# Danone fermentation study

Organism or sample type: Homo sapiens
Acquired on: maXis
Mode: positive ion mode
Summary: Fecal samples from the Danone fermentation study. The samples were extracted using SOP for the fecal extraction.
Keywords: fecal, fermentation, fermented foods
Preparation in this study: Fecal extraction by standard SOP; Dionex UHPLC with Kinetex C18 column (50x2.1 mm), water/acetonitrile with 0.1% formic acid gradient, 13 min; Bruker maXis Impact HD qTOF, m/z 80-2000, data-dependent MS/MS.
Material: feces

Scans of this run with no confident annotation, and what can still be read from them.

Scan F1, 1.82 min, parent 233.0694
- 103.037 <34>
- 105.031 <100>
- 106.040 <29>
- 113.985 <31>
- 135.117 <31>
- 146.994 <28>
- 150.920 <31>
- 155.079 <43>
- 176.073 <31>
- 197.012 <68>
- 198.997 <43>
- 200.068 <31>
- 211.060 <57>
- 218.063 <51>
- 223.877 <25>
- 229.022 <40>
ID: Unassigned.

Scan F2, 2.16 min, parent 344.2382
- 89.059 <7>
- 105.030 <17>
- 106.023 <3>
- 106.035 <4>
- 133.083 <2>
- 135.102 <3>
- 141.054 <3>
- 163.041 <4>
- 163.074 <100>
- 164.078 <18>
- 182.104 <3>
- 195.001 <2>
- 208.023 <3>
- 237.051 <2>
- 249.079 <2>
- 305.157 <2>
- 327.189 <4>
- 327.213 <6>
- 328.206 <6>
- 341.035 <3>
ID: Fragments with one fitting formula: 89.059 C4H9O2+. Ranked ion formulas (unconfirmed): C17H34N3O2S+ (38% of fragment height).

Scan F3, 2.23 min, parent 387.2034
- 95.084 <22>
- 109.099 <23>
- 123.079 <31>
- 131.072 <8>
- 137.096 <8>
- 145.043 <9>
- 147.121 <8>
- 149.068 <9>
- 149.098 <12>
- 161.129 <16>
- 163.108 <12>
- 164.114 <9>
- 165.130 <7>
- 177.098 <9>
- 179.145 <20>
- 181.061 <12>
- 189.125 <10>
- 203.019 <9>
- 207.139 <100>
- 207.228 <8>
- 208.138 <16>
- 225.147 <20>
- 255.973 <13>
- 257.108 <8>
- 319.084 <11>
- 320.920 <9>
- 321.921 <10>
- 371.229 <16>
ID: Composition C19H31O8+; not identified further. A better scan would help confirm this.

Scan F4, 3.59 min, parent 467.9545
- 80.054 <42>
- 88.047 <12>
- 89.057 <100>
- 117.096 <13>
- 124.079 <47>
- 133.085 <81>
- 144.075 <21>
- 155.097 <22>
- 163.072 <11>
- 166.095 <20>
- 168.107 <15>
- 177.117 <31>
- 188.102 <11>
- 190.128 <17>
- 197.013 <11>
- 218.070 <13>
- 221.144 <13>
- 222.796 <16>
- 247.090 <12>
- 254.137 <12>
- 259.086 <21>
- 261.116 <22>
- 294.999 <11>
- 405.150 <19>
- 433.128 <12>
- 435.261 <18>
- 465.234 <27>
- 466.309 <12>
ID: No confident match or formula.

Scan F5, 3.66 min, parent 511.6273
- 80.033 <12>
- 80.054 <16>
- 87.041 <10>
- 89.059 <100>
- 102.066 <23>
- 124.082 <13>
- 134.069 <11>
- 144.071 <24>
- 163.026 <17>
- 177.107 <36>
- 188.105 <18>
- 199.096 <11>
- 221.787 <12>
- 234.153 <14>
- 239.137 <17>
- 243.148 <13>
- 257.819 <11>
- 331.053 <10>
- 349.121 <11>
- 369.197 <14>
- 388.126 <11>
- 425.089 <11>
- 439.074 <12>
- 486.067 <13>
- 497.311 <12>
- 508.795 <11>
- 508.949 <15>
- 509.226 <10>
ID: Fragments with one fitting formula: 102.066 C3H8N3O+, 89.059 C4H9O2+. Commonly read as 89.059 (polyethylene glycol unit), though other structures fit.

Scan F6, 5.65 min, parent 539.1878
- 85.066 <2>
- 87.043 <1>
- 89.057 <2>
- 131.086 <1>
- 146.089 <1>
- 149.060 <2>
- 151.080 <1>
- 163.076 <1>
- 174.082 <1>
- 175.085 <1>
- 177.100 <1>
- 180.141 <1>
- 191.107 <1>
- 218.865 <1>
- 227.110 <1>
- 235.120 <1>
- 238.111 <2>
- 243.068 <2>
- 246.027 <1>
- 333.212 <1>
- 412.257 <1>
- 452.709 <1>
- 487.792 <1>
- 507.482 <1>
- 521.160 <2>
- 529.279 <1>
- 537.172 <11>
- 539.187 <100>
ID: Composition C27H32NaO10+; not identified further. This ion alone may not settle the call.

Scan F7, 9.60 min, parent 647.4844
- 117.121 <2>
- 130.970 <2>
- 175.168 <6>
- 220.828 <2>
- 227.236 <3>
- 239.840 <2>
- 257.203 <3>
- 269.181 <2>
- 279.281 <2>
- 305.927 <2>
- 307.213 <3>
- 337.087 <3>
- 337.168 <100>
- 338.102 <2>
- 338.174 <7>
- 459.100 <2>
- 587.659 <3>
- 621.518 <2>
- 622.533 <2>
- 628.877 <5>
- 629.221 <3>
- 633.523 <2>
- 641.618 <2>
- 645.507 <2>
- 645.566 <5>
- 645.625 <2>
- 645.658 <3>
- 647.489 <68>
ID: Ranked ion formulas (unconfirmed): C34H67N2O9+ (46% of fragment height).

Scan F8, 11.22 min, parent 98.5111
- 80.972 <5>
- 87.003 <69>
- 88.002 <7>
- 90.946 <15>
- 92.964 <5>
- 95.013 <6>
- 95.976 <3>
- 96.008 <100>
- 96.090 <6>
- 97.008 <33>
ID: Unassigned.
